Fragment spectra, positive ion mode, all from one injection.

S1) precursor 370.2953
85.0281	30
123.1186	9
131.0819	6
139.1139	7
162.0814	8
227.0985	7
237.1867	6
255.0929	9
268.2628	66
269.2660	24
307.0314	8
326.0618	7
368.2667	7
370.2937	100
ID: Ion formula probably C21H40NO4+. Retention 209 s.
Assigned peaks: 370.2937 C21H40NO4+ (precursor) | 268.2628 C17H34NO+ | 85.0281 C4H5O2+

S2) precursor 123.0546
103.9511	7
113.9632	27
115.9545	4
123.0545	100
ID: Ion formula probably C6H7N2O+. Retention 203 s.

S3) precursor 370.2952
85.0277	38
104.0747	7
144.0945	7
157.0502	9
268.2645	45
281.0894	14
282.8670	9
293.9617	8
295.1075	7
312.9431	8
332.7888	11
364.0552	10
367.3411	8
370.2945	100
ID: Ion formula probably C21H40NO4+. Retention 208 s.

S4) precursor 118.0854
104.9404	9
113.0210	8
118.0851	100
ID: Ion formula probably C5H12NO2+. Retention 187 s.

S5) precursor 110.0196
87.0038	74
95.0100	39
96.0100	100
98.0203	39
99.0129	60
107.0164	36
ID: Probably not a sample metabolite as such: magnesium adduct ion, MgC2H7O2Na+. This scan alone may not settle the call. Retention 152 s.

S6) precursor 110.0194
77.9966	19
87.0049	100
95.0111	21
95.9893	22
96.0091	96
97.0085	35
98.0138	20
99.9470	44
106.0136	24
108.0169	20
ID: Probably not a sample metabolite as such: magnesium adduct ion, MgC2H7O2Na+. This scan alone may not settle the call. Retention 158 s.

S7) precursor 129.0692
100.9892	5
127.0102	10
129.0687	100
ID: Ion formula probably C10H9+. This scan alone may not settle the call. Retention 158 s.

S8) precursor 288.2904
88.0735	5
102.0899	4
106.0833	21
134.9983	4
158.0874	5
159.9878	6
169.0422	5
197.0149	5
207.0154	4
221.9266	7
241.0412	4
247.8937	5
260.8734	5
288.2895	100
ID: Ion formula probably C17H38NO2+. This scan alone may not settle the call. Retention 185 s.

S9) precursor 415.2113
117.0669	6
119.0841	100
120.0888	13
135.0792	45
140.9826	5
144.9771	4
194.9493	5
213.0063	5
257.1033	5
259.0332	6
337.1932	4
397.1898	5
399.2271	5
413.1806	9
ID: Likely formula C24H30O6 ([M+H]+, ion C24H31O6+). Retention 208 s.
Assigned peaks: 144.9771 C4HO6+ | 135.0792 C9H11O+ | 119.0841 C9H11+

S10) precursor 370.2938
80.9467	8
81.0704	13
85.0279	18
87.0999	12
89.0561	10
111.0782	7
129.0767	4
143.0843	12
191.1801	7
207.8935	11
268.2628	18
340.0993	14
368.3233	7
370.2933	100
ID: Ion formula probably C21H40NO4+. Retention 214 s.

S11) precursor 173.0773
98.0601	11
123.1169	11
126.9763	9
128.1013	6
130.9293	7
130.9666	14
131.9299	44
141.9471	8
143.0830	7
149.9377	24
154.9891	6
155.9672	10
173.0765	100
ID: Unassigned. Retention 175 s.

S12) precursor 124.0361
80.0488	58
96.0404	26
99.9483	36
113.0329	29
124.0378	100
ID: Likely inorganic or metal-containing ion. This scan alone may not settle the call. Retention 190 s.

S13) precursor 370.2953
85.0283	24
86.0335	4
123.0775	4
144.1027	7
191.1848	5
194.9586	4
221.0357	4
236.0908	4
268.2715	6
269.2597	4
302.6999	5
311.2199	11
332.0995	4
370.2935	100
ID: Composition C21H40NO4+; not identified further. Retention 212 s.

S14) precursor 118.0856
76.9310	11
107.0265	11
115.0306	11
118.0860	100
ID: Ion formula probably C5H12NO2+. Retention 173 s.

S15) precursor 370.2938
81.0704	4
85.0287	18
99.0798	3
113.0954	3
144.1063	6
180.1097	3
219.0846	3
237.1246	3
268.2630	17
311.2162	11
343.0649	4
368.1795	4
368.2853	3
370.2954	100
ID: Ion formula probably C21H40NO4+. Retention 211 s.
Assigned peaks: 370.2954 C21H40NO4+ (precursor) | 268.2630 C17H34NO+ | 113.0954 C7H13O+ | 99.0798 C6H11O+ | 85.0287 C4H5O2+ | 81.0704 C6H9+

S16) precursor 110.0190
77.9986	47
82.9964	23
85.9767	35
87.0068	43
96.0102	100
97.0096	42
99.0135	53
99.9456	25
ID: Probably not a sample metabolite as such: magnesium adduct ion, MgC2H7O2Na+. Retention 163 s.

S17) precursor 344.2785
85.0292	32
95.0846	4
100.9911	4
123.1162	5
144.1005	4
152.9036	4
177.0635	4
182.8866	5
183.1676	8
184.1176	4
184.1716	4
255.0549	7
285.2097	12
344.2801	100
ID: Composition C19H38NO4+; not identified further. Retention 197 s.

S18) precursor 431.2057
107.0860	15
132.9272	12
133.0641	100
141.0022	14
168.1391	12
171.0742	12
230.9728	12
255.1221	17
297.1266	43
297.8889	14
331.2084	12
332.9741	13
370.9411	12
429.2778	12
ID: Ion formula probably C24H31O7+. Retention 204 s.
Assigned peaks: 297.1266 C22H17O+ | 255.1221 C13H19O5+ | 141.0022 C2H5O7+ | 133.0641 C9H9O+ | 107.0860 C8H11+

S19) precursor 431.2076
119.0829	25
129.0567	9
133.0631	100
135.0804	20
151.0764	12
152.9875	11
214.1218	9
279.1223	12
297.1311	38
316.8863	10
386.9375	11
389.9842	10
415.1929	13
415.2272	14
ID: Ion formula probably C24H31O7+. This scan alone may not settle the call. Retention 207 s.
Assigned peaks: 297.1311 C15H21O6+ | 279.1223 C15H19O5+ | 135.0804 C9H11O+ | 133.0631 C9H9O+

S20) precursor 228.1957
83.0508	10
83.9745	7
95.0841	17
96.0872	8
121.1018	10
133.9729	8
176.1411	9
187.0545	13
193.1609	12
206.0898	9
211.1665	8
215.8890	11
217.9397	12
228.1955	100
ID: Composition C13H26NO2+; not identified further. Retention 179 s.

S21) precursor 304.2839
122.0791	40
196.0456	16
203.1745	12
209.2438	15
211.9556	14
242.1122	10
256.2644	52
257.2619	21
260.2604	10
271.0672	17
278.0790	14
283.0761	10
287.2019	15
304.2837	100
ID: Ion formula probably C17H38NO3+. Much of the strong signal is not assigned to this ion. Retention 199 s.

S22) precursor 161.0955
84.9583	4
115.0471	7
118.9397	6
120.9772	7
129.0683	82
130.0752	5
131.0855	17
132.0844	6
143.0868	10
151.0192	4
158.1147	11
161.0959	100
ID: Likely formula C11H12O ([M+H]+, ion C11H13O+). This scan alone may not settle the call. Retention 155 s.
Chance of each structure for C11H12O [M+H]+: 0.09 2-(2,3-dihydro-1H-inden-4-yl)oxirane, c1cc2c(c(C3CO3)c1)CCC2 | 0.05 9-(methoxymethylidene)cyclonona-1,3,5,7-tetraene, COC=C1C=CC=CC=CC=C1 | 0.04 2-(4-methylphenyl)-2,3-dihydrofuran, Cc1ccc(C2CC=CO2)cc1 | 0.04 (2-methylidenecyclopropyl)oxymethylbenzene, C=C1CC1OCc1ccccc1 | 0.78 other
Assigned peaks: 161.0959 C11H13O+ (precursor) | 131.0855 C10H11+ (CH2O lost) | 129.0683 C10H9+ (CH4O lost)

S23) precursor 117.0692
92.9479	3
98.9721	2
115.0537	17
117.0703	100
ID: Ion formula probably C9H9+. Retention 158 s.

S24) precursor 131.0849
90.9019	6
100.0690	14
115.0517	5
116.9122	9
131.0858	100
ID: Ion formula probably C10H11+. This scan alone may not settle the call. Retention 160 s.

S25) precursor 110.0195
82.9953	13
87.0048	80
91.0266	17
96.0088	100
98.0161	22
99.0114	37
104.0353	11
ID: Probably not a sample metabolite as such: magnesium adduct ion, MgC2H7O2Na+. This scan alone may not settle the call. Retention 153 s.

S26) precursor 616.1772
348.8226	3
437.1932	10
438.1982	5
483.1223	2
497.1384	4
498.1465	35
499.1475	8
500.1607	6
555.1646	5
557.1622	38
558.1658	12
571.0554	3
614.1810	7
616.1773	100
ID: Tentative formulas, best first: C19H40NO17P2+ 0.09. Retention 211 s.

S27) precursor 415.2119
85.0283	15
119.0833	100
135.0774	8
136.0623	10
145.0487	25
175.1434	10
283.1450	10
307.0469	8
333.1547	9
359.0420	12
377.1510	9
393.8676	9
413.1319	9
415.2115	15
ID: Ion formula probably C24H31O6+. Retention 205 s.

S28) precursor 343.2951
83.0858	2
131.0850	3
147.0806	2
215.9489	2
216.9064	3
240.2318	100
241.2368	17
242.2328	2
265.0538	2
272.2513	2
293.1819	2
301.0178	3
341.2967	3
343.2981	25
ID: Composition C19H39N2O3+; not identified further. Class: Carboxylic acids and derivatives. This scan alone may not settle the call. Retention 180 s.
Assigned peaks: 240.2318 C15H30NO+

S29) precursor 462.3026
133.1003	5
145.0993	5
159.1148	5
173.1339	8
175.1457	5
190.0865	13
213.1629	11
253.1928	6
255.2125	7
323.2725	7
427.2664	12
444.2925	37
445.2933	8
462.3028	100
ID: Ion formula probably C27H44NO3S+. Retention 194 s.
Assigned peaks: 462.3028 C27H44NO3S+ (precursor) | 444.2925 C27H42NO2S+ (H2O lost) | 427.2664 C27H39O2S+ (H2O + NH3 lost) | 323.2725 C24H35+ | 255.2125 C16H31S+ | 253.1928 C19H25+ | 213.1629 C16H21+ | 190.0865 C11H12NO2+ | 173.1339 C10H21S+ | 133.1003 C10H13+

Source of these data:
Organism or sample type: Mus musculus
Instrument: maXis
Health: autism spectrum disorder model
Project: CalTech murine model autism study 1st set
